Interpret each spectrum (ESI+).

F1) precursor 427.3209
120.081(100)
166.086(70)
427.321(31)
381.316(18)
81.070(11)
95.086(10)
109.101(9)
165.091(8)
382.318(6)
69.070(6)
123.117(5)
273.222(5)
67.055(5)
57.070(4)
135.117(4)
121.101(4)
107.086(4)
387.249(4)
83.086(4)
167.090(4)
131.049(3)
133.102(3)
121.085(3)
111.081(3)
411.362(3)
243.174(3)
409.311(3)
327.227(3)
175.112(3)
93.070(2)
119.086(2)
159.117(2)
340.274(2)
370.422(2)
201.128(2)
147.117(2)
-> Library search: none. No formula scored well. Losses from the precursor: CH2O2 to 381.316. Low-mass fragments fit 166.086 C9H12NO2+, 165.091 C10H13O2+, 123.117 C9H15+, 120.081 C8H10N+, 109.101 C8H13+, 95.086 C7H11+, 81.070 C6H9+, 69.070 C5H9+. Commonly read as 120.081 (phenylalanine immonium), though other structures fit. Observed at 397 s.

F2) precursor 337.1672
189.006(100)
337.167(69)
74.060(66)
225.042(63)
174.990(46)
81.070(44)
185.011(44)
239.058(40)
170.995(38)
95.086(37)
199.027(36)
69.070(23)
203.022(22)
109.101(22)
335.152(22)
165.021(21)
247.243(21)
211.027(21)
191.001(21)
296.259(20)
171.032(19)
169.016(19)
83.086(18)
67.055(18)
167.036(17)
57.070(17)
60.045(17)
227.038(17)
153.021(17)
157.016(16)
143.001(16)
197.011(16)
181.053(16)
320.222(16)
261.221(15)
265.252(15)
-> Reads as metal adduct ion. A better scan would help confirm this. Estimated probability 0.86. Observed at 402 s.

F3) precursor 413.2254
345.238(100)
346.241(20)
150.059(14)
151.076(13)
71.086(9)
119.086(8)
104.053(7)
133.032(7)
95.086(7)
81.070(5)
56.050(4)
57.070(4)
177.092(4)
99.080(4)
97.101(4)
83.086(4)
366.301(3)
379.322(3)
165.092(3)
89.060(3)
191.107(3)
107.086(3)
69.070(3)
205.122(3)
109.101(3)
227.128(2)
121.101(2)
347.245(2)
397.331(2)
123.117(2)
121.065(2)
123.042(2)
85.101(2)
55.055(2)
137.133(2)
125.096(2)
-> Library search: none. No formula scored well. Low-mass fragments fit 151.076 C9H11O2+, 119.086 C9H11+, 95.086 C7H11+, 71.086 C5H11+. Observed at 402 s.

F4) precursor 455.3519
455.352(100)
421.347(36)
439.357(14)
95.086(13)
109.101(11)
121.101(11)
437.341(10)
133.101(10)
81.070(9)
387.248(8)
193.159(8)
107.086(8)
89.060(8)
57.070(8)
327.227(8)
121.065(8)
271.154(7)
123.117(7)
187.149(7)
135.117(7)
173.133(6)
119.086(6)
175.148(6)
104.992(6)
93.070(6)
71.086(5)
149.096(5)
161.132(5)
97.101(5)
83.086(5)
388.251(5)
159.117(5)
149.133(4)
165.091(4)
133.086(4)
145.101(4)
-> C30H47O3+; most likely C30H46O3 as [M+H]+. No structure assigned. Estimated probability 0.84. Observed at 401 s.
Fragment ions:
  57.070 C4H9+
  71.086 C5H11+
  81.070 C6H9+
  83.086 C6H11+
  93.070 C7H9+
  95.086 C7H11+
  97.101 C7H13+
  107.086 C8H11+
  109.101 C8H13+
  119.086 C9H11+
  121.065 C8H9O+
  121.101 C9H13+
  123.117 C9H15+
  133.101 C10H13+
  135.117 C10H15+
  145.101 C11H13+
  149.096 C10H13O+
  149.133 C11H17+
  159.117 C12H15+
  161.132 C12H17+
  165.091 C10H13O2+
  173.133 C13H17+
  175.148 C13H19+
  187.149 C14H19+
  193.159 C13H21O+
  437.341 C30H45O2+ (H2O lost)
  455.352 C30H47O3+ precursor

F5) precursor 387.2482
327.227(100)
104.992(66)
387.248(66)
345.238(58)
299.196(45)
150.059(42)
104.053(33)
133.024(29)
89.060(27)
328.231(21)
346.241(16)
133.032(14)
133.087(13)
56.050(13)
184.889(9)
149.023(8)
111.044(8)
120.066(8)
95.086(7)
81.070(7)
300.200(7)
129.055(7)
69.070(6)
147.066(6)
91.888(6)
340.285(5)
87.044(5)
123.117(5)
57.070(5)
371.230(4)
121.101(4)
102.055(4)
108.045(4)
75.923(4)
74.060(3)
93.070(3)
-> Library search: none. No formula scored well. Losses from the precursor: C2H2O to 345.238, C2H4O2 to 327.227. Low-mass fragments fit 147.066 C6H11O4+, 133.087 C6H13O3+, 129.055 C6H9O3+, 120.066 C4H10NO3+, 111.044 C6H7O2+, 95.086 C7H11+, 89.060 C4H9O2+, 87.044 C4H7O2+, 81.070 C6H9+, 69.070 C5H9+, 56.050 C3H6N+. Commonly read as 89.060 (polyethylene glycol unit), though other structures fit. Observed at 400 s.

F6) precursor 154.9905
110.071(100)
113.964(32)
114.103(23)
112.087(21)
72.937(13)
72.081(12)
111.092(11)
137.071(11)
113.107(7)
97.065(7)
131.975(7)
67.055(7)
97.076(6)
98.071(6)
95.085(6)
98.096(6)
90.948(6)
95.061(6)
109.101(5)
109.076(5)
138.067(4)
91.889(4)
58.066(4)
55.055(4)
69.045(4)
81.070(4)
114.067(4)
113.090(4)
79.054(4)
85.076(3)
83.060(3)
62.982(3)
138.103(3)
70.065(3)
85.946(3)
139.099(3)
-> Probably not a sample metabolite as such: iron adduct ion, FeC4H7N2O+. A better scan would help confirm this. Estimated probability 0.93. Observed at 398 s.

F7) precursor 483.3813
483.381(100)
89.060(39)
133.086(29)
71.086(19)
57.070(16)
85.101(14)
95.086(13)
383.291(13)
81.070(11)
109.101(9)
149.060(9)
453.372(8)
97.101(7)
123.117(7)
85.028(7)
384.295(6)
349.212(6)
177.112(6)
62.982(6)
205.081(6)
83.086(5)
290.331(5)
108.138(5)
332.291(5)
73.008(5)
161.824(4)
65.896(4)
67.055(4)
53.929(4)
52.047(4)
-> Tentative composition C30H52NaO3+. A better scan would help confirm this. Estimated probability 0.78. Observed at 400 s.
Fragment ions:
  57.070 C4H9+
  67.055 C5H7+
  71.086 C5H11+
  81.070 C6H9+
  83.086 C6H11+
  85.028 C4H5O2+
  85.101 C6H13+
  95.086 C7H11+
  97.101 C7H13+
  109.101 C8H13+
  123.117 C9H15+
  149.060 C9H9O2+
  383.291 C24H40NaO2+
  453.372 C29H50NaO2+ (CH2O lost)
  483.381 C30H52NaO3+ precursor

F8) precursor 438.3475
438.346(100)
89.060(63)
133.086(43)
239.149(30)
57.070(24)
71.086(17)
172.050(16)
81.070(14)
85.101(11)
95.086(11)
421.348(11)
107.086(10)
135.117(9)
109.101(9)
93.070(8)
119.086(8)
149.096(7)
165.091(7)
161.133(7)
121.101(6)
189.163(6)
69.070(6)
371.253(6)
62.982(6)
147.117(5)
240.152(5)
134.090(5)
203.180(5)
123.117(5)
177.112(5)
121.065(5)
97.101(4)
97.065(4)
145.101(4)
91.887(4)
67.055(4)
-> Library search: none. No formula scored well. Low-mass fragments fit 165.091 C10H13O2+, 161.133 C12H17+, 149.096 C10H13O+, 147.117 C11H15+, 145.101 C11H13+, 135.117 C10H15+, 133.086 C6H13O3+, 123.117 C9H15+, 121.101 C9H13+, 121.065 C8H9O+, 119.086 C9H11+, 109.101 C8H13+, 107.086 C8H11+, 97.101 C7H13+, 97.065 C6H9O+, 95.086 C7H11+, 93.070 C7H9+, 89.060 C4H9O2+, 85.101 C6H13+, 81.070 C6H9+, 71.086 C5H11+, 69.070 C5H9+, 67.055 C5H7+, 57.070 C4H9+. Commonly read as 133.086 (polyethylene glycol unit), 89.060 (polyethylene glycol unit), though other structures fit. Observed at 401 s.

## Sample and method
Sample origin: Homo sapiens
Acquired on: Q Exactive
Study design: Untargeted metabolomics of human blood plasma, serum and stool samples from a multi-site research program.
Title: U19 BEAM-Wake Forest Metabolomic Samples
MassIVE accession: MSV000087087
